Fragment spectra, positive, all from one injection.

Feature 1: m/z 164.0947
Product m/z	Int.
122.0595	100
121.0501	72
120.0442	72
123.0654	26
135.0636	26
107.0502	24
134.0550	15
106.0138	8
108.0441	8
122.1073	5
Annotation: [M+H]+ of C7H9N5; a weak lead is 6-dimethylaminopurine, CN(C)c1ncnc2nc[nH]c12 or something close to it. This scan alone may not settle the call. (p = 0.50). Elutes at 36 s.
Peak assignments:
  121.0501 C5H5N4+
  122.0595 C5H6N4+•
Structure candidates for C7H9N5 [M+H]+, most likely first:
  6-dimethylaminopurine, CN(C)c1ncnc2nc[nH]c12 48%
  not listed 52%

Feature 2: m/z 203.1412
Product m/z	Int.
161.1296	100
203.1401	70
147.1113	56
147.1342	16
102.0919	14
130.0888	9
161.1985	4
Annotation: Losses from the precursor: C2H2O to 161.1296. By mass alone: 102.0919 C5H12NO+. Elutes at 74 s.

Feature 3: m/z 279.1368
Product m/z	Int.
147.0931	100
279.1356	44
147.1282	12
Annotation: Best ion formula, uncertain: C14H19N2O4+. This scan alone may not settle the call. Elutes at 97 s.

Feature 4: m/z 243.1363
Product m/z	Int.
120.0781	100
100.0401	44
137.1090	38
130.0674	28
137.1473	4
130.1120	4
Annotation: Likely formula C11H18N2O4 ([M+H]+, ion C11H19N2O4+). This scan alone may not settle the call. (p = 0.71). Elutes at 100 s.
Peak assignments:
  100.0401 C4H6NO2+

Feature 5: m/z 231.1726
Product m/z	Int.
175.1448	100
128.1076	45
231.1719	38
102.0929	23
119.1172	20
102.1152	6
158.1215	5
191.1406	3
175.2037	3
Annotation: By mass alone: 128.1076 C7H14NO+. Tentative formulas, best first: C11H23N2O3+ 0.10. Elutes at 103 s.

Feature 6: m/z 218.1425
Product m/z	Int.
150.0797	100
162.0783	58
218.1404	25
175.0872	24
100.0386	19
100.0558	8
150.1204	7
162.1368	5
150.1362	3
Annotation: Losses from the precursor: C4H8 to 162.0783, C5H8 to 150.0797. Elutes at 120 s.

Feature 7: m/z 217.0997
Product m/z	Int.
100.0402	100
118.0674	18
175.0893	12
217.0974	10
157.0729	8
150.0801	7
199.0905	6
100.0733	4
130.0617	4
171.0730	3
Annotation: Losses from the precursor: C2H2O to 175.0893. Tentative formulas, best first: C9H17N2O2S+ 0.59. If right, neutral C9H16N2O2S, [M+H]+. Assuming C9H17N2O2S+: peaks explained: 199.0905 C9H15N2OS+, 175.0893 C7H15N2OS+, 118.0674 C5H12NS+, 100.0402 C4H6NO2+. Elutes at 123 s.

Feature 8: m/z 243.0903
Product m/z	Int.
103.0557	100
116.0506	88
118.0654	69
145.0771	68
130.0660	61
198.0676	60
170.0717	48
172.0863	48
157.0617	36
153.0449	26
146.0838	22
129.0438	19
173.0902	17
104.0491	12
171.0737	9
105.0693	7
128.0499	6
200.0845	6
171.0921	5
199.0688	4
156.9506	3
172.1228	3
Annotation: [M+H]+ of C12H10N4O2; best candidate, uncertain: lumichrome, Cc1cc2nc3[nH]c(=O)[nH]c(=O)c3nc2cc1C. Elutes at 132 s.

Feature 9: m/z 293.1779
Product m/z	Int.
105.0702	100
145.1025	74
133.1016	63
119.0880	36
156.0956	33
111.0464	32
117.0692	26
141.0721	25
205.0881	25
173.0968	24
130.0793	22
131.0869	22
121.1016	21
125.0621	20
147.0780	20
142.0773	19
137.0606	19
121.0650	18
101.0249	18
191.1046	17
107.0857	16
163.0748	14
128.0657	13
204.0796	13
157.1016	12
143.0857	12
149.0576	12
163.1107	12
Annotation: Best ion formula, uncertain: C17H25O4+. This scan alone may not settle the call. Elutes at 191 s.

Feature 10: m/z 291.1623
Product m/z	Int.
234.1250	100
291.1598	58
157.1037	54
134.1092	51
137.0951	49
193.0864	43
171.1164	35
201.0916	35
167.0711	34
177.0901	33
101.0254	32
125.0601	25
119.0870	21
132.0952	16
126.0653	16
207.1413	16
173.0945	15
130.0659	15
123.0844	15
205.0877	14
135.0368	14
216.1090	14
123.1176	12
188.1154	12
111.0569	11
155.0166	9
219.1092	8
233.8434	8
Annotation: Best ion formula, uncertain: C17H23O4+. This scan alone may not settle the call. (p = 0.79). Elutes at 197 s.
Peak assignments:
  123.1176 C9H15+
  125.0601 C7H9O2+
  134.1092 C10H14+•
  137.0951 C9H13O+
  167.0711 C9H11O3+
  171.1164 C13H15+
  173.0945 C12H13O+
  177.0901 C11H13O2+
  193.0864 C11H13O3+
  201.0916 C13H13O2+
  234.1250 C14H18O3+•
  291.1598 C17H23O4+ precursor
Structure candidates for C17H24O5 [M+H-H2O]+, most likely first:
  Inulicin, C=C1C(=O)OC2CC(C)=C(C(C)CCCOC(C)=O)C(O)C12 30%
  not listed 70%

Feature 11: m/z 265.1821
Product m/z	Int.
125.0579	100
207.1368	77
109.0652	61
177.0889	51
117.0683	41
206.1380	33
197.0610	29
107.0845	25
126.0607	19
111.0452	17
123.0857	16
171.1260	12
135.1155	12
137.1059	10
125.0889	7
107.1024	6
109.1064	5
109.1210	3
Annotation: Best ion formula, uncertain: C16H25O3+. This scan alone may not settle the call. Much of the strong signal is not assigned to this ion. Elutes at 201 s.

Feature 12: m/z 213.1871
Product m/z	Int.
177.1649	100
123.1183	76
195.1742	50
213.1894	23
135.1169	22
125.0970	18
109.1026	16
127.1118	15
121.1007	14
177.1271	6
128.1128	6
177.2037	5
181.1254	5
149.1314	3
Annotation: Best ion formula, uncertain: C13H25O2+. This scan alone may not settle the call. Elutes at 202 s.

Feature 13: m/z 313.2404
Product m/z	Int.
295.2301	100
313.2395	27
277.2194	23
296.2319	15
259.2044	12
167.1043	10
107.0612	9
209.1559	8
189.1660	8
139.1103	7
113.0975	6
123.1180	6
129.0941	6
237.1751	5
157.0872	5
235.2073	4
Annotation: Losses from the precursor: H2O to 295.2301, 2 H2O to 277.2194. Elutes at 207 s.

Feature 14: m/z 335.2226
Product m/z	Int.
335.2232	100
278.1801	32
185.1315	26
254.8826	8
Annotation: Best ion formula, uncertain: C20H31O4+. Elutes at 211 s.

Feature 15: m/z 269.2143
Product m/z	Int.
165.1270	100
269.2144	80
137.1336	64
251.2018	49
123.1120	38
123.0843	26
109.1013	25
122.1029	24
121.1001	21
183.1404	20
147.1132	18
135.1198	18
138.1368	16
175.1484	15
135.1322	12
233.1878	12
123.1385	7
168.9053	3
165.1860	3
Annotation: Losses from the precursor: H2O to 251.2018. Elutes at 212 s.

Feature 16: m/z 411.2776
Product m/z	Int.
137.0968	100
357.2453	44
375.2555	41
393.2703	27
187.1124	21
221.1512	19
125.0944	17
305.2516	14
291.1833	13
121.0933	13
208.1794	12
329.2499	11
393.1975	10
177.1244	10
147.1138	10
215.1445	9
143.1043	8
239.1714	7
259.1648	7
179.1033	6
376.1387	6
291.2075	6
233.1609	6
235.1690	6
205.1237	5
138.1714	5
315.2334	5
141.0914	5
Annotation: Losses from the precursor: 2 H2O to 375.2555, 3 H2O to 357.2453. By mass alone: 137.0968 C9H13O+. Elutes at 216 s.

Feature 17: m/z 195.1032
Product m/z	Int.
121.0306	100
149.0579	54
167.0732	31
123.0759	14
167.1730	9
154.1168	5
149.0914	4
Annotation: The ion is C11H15O3+. This scan alone may not settle the call. Much of the strong signal is not assigned to this ion. Elutes at 228 s.

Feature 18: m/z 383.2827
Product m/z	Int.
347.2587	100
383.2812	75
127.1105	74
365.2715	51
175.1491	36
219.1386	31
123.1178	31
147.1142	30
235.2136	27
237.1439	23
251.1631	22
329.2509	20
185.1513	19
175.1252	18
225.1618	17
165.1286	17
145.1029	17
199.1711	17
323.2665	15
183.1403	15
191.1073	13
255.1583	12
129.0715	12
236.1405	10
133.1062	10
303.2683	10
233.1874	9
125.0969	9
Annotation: Losses from the precursor: H2O to 365.2715, 2 H2O to 347.2587, 3 H2O to 329.2509. By mass alone: 125.0969 C8H13O+, 123.1178 C9H15+. Tentative formulas, best first: C21H40N2O2P+ 0.14. Elutes at 232 s.

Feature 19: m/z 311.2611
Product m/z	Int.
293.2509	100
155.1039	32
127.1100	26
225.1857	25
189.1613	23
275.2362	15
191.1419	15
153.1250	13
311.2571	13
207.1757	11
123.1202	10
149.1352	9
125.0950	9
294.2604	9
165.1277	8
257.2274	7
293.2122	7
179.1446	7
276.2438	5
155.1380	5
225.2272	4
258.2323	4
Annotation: Losses from the precursor: H2O to 293.2509. Elutes at 240 s.

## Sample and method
Sample origin: Salinispora mooreana
Acquired on: 6520 Quadrupole Time-of-Flight LC/MS
This injection: extract: ethyl acetate; strain: CNS_237; medium: A1 medium; setting: isolation site: Palau; time: day 12
Project: Salinispora chemotyping project
Repository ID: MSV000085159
